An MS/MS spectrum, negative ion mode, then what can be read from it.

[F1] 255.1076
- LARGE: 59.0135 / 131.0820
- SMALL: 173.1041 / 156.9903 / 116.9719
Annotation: No confident match or formula. The spectrum may be mixed. RT = 8.6 min CE 35.

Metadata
Source: Vibrio cholerae
MS platform: Thermo Fusion Orbitrap
Run details: material: bacterial cells; strain: N16961 background; method: hilic neg; factor: mutanat; sample source: Bacterial origin
Study: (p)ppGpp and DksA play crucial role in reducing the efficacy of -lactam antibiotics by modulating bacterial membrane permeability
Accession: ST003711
